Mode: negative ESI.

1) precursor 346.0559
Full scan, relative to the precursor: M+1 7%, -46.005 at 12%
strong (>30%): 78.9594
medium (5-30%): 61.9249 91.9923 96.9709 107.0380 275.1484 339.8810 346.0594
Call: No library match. No formula scored well. RT 12.9 min. Collision energy 53.

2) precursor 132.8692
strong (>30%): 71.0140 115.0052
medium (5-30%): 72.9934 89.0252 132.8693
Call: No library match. No formula scored well. The spectrum may be mixed. RT 12.9 min. Collision energy 53.

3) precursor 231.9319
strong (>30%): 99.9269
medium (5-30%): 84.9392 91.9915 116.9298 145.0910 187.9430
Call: Reads as inorganic or metal-containing ion. Confidence 0.80. RT 12.9 min. Collision energy 53.

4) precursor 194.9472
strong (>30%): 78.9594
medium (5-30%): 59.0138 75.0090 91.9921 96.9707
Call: Reads as salt cluster ion (C2H5O6PK-). Confidence 0.93. The spectrum may be mixed. RT 12.9 min. Collision energy 53.

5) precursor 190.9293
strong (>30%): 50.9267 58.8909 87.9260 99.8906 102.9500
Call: Reads as inorganic or metal-containing ion. Confidence 0.65. RT 13.1 min. Collision energy 53.

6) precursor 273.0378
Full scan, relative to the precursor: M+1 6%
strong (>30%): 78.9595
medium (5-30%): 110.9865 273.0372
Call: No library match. Candidate ion formulas, none certain: C7H14O9P- (46% of fragment height). The first would be C7H15O9P as [M-H]-. RT 12.9 min. Collision energy 53.

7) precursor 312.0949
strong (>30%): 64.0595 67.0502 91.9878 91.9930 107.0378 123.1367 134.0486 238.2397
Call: Tentatively Adenosine, Nc1ncnc2c1ncn2C1OC(CO)C(O)C1O or a related isomer (C10H13N5O4, [M+HCOO]-). Some main peaks are unassigned, so the spectrum may be mixed. RT 13.2 min. Collision energy 53.

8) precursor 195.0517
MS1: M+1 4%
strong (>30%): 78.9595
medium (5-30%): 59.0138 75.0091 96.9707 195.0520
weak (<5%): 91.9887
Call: Best ion formula, uncertain: C6H11O7-. A better scan would help confirm this. Some main peaks are unassigned, so the spectrum may be mixed. RT 12.9 min. Collision energy 53.

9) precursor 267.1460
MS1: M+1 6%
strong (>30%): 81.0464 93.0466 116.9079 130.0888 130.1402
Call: Tentatively Histidinyl-Leucine, CC(C)CC(NC(=O)C(N)Cc1c[nH]cn1)C(=O)O or a related isomer (C12H20N4O3, [M-H]-). RT 13.3 min. Collision energy 53.

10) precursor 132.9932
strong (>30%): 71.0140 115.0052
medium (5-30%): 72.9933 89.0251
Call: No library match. No formula scored well. Small ions: 71.0140 C3H3O2-. The spectrum may be mixed. RT 13.0 min. Collision energy 53.

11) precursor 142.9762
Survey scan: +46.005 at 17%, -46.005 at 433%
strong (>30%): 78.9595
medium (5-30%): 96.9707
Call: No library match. No formula scored well. Mass differences fit CH2O2 to 96.9707, CH2O2 + H2O to 78.9595. RT 12.8 min. Collision energy 53.

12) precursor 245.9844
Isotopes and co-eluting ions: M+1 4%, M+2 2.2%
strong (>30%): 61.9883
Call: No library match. Candidate ion formulas, none certain: C4H9NO7PS- (56% of fragment height). RT 13.3 min. Collision energy 53.

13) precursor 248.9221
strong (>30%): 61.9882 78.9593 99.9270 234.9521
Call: Reads as inorganic or metal-containing ion. Confidence 0.65. RT 13.1 min. Collision energy 53.

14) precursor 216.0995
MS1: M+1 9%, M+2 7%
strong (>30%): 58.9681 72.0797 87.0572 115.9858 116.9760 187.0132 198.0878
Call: Tentatively Alanyl-l-glutamine, CC(N)C(=O)NC(CCC(N)=O)C(=O)O or a related isomer (C8H15N3O4, [M-H]-). Likely class: Carboxylic acids and derivatives. A better scan would help confirm this. Confidence 0.59. RT 13.0 min. Collision energy 53.
Structure candidates for C8H15N3O4 [M-H]-, most likely first: Alanyl-l-glutamine, CC(N)C(=O)NC(CCC(N)=O)C(=O)O 0.59; not listed 0.41
Peak assignments: 87.0572: C3H7N2O-; 115.9858: C2N2O4-•; 198.0878: C8H12N3O3- loss of H2O

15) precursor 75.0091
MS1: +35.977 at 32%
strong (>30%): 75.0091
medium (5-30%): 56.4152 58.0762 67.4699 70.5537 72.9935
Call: Likely formula C2H4O3 ([M-H]-, ion C2H3O3-). RT 13.0 min. Collision energy 53.

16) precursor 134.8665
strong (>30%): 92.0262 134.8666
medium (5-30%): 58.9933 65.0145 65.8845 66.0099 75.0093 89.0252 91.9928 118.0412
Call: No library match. No formula scored well. The spectrum may be mixed. RT 12.9 min. Collision energy 53.

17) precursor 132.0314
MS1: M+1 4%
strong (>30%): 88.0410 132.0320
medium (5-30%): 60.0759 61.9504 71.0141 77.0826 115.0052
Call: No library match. No formula scored well. Mass differences fit NH3 to 115.0052, CO2 to 88.0410. Small ions: 71.0141 C3H3O2-. RT 12.8 min. Collision energy 53.

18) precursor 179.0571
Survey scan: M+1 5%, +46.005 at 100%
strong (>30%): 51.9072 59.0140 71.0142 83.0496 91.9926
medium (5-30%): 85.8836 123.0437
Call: Best ion formula, uncertain: C7H7N4O2-. A better scan would help confirm this. Confidence 0.75. RT 12.8 min. Collision energy 53.
Peak assignments: 59.0140: C2H3O2-; 71.0142: C3H3O2-; 83.0496: C5H7O- loss of C2N4O; 123.0437: C5H5N3O-•

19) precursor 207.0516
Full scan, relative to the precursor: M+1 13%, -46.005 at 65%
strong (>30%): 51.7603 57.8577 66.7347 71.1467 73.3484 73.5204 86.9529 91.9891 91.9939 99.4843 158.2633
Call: Best ion formula, uncertain: C7H11O7-. A better scan would help confirm this. Some main peaks are unassigned, so the spectrum may be mixed. RT 13.2 min. Collision energy 53.

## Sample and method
Organism or sample type: Mus musculus
MS platform: Thermo Q Exactive Orbitrap
Study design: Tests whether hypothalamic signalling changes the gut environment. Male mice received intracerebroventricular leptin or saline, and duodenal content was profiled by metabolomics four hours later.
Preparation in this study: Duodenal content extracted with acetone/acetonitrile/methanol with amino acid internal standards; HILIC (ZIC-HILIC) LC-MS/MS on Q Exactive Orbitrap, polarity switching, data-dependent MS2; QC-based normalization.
Dose: 3 µg per mouse
Treatment: intracerebroventricular leptin
Time: 4 h after injection
Material: duodenum intestinal content
Project: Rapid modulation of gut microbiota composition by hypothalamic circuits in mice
